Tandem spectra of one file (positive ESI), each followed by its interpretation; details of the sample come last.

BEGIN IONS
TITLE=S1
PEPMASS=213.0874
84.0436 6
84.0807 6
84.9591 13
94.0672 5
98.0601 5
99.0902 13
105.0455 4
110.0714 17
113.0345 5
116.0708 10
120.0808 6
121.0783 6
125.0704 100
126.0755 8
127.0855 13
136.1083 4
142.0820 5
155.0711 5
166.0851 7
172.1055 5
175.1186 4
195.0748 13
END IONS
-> Ion C9H13N2O4+, likely [M+H]+ of C9H12N2O4; structure open. RT 1.0 min.
Annotated peaks: 155.0711 C8H11O3+ | 125.0704 C6H9N2O+ | 120.0808 C8H10N+ | 116.0708 C5H10NO2+ | 113.0345 C4H5N2O2+ | 105.0455 C6H5N2+ | 98.0601 C5H8NO+ | 84.0807 C5H10N+ | 84.0436 C4H6NO+

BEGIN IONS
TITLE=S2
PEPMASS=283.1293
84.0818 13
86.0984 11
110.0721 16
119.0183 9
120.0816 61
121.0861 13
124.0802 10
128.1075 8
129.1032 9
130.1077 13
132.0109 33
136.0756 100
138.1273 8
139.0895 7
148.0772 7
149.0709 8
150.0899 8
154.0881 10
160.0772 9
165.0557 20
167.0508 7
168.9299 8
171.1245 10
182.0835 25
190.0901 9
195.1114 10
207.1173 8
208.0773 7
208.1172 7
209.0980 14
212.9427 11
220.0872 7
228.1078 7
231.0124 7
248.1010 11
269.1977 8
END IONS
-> Ion C13H19N2O5+, likely [M+H]+ of C13H18N2O5; structure open. Likely class: Carboxylic acids and derivatives. RT 1.0 min.
Annotated peaks: 182.0835 C12H10N2+• | 149.0709 C8H9N2O+ | 138.1273 C9H16N+ | 136.0756 C8H10NO+ | 129.1032 C6H13N2O+ | 128.1075 C7H14NO+ | 120.0816 C8H10N+
Ranked candidates: Thr-Tyr, CC(O)C(N)C(=O)NC(Cc1ccc(O)cc1)C(=O)O as [M+H]+ (0.15) | tyrosylthreonine, CC(O)C(NC(=O)C(N)Cc1ccc(O)cc1)C(=O)O as [M+H]+ (0.04) | 2-acetamido-3-(4-acetyloxyphenyl)propanoic acid, CC(=O)NC(Cc1ccc(OC(C)=O)cc1)C(=O)O as [M+NH4]+ (0.03) | not listed (0.78)

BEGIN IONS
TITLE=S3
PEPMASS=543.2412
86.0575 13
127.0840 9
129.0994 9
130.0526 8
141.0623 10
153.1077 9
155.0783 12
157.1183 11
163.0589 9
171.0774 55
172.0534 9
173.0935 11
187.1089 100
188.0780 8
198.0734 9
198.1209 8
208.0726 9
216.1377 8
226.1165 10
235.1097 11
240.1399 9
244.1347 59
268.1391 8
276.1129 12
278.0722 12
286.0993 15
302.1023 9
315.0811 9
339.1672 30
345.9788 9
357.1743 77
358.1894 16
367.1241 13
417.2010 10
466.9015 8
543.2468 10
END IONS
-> Ion C22H35N6O10+, likely [M+H]+ of C22H34N6O10; structure open. This scan alone may not settle the call. RT 1.0 min.
Annotated peaks: 543.2468 C22H35N6O10+ precursor | 367.1241 C15H19N4O7+ | 339.1672 C15H23N4O5+ | 302.1023 C16H16NO5+ | 286.0993 C6H16N5O8+ | 276.1129 C17H14N3O+ | 235.1097 C15H13N3+• | 216.1377 C14H18NO+ | 208.0726 C9H10N3O3+ | 188.0780 C5H10N5O3+ | 171.0774 C7H11N2O3+

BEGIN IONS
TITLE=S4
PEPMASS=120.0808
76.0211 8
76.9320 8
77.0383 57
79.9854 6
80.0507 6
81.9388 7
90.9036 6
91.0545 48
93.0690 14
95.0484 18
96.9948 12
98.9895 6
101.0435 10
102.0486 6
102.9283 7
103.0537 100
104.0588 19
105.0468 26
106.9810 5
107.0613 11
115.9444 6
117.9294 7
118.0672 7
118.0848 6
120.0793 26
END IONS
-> Composition C8H10N+; not identified further. This scan alone may not settle the call. RT 1.0 min.
Annotated peaks: 103.0537 C8H7+ | 93.0690 C7H9+ | 91.0545 C7H7+ | 77.0383 C6H5+

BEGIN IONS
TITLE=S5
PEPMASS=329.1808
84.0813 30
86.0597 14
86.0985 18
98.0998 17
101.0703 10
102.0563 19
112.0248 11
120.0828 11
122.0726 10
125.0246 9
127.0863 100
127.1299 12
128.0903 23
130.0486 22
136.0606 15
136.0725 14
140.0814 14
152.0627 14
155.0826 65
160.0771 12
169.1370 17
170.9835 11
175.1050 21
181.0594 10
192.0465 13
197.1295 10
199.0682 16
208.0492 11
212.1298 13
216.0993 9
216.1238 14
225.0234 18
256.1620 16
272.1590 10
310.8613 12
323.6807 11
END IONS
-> Ion formula probably C14H25N4O5+. This scan alone may not settle the call. RT 1.0 min.

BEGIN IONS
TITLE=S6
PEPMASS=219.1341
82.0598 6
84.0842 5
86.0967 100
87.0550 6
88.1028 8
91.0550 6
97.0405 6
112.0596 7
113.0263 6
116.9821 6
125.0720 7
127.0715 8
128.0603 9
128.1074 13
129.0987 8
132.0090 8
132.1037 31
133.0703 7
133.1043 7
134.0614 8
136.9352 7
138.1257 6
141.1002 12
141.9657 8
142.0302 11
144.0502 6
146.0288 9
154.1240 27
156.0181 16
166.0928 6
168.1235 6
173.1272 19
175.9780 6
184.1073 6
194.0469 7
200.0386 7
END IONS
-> Ion formula probably C9H19N2O4+. RT 1.0 min.

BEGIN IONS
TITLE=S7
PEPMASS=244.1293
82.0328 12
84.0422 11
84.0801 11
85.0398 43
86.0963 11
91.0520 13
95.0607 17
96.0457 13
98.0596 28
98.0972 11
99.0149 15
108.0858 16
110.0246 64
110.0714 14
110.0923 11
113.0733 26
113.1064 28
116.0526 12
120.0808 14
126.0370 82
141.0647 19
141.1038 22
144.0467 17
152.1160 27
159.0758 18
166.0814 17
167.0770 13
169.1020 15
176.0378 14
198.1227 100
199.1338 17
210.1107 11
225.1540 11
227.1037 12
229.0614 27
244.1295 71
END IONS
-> Ion formula probably C10H18N3O4+. RT 1.1 min.

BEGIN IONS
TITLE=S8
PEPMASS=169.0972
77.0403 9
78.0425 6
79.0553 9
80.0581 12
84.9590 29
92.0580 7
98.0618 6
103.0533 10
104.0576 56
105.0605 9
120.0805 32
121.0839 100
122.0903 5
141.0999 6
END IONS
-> Ion formula probably C8H13N2O2+. Much of the strong signal is not assigned to this ion. RT 1.2 min.

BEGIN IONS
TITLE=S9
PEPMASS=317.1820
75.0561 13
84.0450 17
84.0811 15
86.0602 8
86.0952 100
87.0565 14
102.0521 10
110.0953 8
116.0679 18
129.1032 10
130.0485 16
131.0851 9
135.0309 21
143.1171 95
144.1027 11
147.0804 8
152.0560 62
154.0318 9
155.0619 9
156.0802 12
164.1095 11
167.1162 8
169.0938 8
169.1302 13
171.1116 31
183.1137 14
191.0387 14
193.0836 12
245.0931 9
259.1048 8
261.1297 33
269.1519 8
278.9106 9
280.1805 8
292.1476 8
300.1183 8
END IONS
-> Ion C13H25N4O5+, likely [M+H]+ of C13H24N4O5; structure open. This scan alone may not settle the call. RT 1.2 min.
Annotated peaks: 259.1048 C9H15N4O5+ | 183.1137 C9H15N2O2+ | 156.0802 C11H10N+ | 152.0560 C4H10NO5+ | 147.0804 C10H11O+ | 144.1027 C7H14NO2+ | 143.1171 C7H15N2O+ | 135.0309 C5H3N4O+ | 131.0851 C10H11+ | 129.1032 C6H13N2O+ | 86.0602 C4H8NO+ | 84.0811 C5H10N+ | 84.0450 C4H6NO+ | 75.0561 C2H7N2O+
Ranked candidates for C13H24N4O5 [M+H]+: Gly-Leu-Gln, CC(C)CC(NC(=O)CN)C(=O)NC(CCC(N)=O)C(=O)O (0.15) | Gly-Ile-Gln, CCC(C)C(NC(=O)CN)C(=O)NC(CCC(N)=O)C(=O)O (0.11) | not listed (0.74)

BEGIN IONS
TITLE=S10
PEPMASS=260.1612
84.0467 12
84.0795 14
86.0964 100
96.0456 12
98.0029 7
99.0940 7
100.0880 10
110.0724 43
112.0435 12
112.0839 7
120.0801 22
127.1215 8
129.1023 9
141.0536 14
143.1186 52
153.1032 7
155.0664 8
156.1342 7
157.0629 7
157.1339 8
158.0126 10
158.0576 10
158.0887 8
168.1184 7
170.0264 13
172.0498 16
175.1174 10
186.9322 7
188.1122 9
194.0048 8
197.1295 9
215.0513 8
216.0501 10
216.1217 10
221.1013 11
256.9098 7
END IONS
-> Ion C11H22N3O4+, likely [M+H]+ of C11H21N3O4; structure open. This scan alone may not settle the call. RT 1.2 min.
Annotated peaks: 216.1217 C10H18NO4+ | 197.1295 C10H17N2O2+ | 157.1339 C8H17N2O+ | 153.1032 C8H13N2O+ | 143.1186 C7H15N2O+ | 129.1023 C6H13N2O+ | 120.0801 C8H10N+ | 86.0964 C5H12N+
Ranked candidates for C11H21N3O4 [M+H]+: Gly-Ile-Ala, CCC(C)C(NC(=O)CN)C(=O)NC(C)C(=O)O (0.28) | Ala-Gly-Ile, CCC(C)C(NC(=O)CNC(=O)C(C)N)C(=O)O (0.04) | not listed (0.68)

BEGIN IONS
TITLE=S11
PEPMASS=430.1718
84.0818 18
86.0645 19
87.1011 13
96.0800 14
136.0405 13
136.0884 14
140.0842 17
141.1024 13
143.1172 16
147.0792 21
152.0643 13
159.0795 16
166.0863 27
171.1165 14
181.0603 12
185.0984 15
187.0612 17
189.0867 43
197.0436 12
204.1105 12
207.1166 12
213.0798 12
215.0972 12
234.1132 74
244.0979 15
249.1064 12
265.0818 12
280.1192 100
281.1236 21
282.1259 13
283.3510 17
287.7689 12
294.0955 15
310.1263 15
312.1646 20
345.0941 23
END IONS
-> Composition C19H28NO10+; not identified further. This scan alone may not settle the call. RT 1.2 min.

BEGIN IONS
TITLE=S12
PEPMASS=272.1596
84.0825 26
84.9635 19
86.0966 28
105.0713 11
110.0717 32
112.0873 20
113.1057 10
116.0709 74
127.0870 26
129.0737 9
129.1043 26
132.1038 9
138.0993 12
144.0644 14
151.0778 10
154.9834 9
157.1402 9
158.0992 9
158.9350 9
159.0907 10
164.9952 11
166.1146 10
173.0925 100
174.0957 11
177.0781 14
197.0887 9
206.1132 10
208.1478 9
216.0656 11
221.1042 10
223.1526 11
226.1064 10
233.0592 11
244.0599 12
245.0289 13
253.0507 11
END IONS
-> Ion C12H22N3O4+, likely [M+H]+ of C12H21N3O4; structure open. This scan alone may not settle the call. RT 1.2 min.
Annotated peaks: 226.1064 C11H16NO4+ | 221.1042 C12H15NO3+• | 206.1132 C7H16N3O4+ | 177.0781 C10H11NO2+• | 173.0925 C7H13N2O3+ | 159.0907 C10H11N2+ | 127.0870 C6H11N2O+ | 116.0709 C5H10NO2+ | 112.0873 C5H10N3+ | 110.0717 C5H8N3+ | 86.0966 C5H12N+
Ranked candidates for C12H21N3O4 [M+H]+: Val-Gly-Pro, CC(C)C(N)C(=O)NCC(=O)N1CCCC1C(=O)O (0.29) | not listed (0.71)

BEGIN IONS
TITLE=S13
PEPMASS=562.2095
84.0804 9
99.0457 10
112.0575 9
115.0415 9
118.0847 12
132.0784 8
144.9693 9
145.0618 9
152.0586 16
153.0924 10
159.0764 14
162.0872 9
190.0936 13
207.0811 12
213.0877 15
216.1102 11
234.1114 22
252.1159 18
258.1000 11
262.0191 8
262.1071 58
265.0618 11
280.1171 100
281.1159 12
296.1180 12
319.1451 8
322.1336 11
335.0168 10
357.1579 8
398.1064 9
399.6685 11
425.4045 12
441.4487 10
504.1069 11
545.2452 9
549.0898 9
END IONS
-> Ion formula probably C24H36NO14+. This scan alone may not settle the call. RT 1.2 min.
Annotated peaks: 398.1064 C17H20NO10+ | 296.1180 C22H16O+• | 281.1159 C18H17O3+ | 280.1171 C14H18NO5+ | 262.1071 C14H16NO4+ | 262.0191 C8H8NO9+ | 252.1159 C17H16O2+• | 234.1114 C13H16NO3+ | 207.0811 C15H11O+ | 84.0804 C5H10N+

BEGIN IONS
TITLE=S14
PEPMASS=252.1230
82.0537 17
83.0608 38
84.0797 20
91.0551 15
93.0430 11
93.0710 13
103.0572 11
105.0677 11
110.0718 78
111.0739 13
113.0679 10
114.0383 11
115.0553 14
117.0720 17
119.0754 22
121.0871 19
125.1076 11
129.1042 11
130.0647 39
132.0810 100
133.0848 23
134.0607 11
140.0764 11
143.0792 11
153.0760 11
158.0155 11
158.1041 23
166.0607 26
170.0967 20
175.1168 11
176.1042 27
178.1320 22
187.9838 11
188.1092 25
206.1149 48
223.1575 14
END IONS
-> Ion C13H18NO4+, likely [M+H]+ of C13H17NO4; structure open. RT 1.3 min.

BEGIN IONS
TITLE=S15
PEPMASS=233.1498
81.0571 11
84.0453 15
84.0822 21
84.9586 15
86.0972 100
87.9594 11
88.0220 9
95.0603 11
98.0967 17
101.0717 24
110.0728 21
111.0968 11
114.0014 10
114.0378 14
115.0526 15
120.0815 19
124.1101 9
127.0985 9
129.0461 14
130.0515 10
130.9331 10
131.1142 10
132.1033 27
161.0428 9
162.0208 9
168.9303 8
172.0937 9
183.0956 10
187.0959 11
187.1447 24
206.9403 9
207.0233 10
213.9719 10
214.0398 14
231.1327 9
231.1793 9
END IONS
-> Ion C10H21N2O4+, likely [M+H]+ of C10H20N2O4; structure open. Likely class: Carboxylic acids and derivatives. RT 1.3 min.
Annotated peaks: 187.1447 C9H19N2O2+ | 187.0959 C9H15O4+ | 120.0815 C8H10N+ | 101.0717 C4H9N2O+ | 98.0967 C6H12N+ | 95.0603 C5H7N2+ | 86.0972 C5H12N+ | 84.0453 C4H6NO+

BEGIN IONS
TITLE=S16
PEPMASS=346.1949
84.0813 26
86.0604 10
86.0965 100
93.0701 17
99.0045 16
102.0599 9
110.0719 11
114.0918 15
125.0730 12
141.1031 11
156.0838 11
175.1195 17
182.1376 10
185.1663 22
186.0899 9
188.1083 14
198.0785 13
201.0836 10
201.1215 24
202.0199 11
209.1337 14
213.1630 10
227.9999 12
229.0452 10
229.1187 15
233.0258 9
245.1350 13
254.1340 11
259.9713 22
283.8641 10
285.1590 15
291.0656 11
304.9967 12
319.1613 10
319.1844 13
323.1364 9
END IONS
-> Losses from the precursor: HCN to 319.1844. Low-mass fragments fit 141.1031 C7H13N2O+, 114.0918 C6H12NO+, 93.0701 C7H9+, 86.0965 C5H12N+, 86.0604 C4H8NO+, 84.0813 C5H10N+. RT 1.3 min.

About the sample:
Instrument: maXis
Time: 72 h anaerobic incubation
Method: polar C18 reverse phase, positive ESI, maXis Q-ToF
Strain: Fusobacterium ulcerans, 12_1B
Run type: medium control
Medium: fecal culture medium with bile salts
Extract: methanol
Title: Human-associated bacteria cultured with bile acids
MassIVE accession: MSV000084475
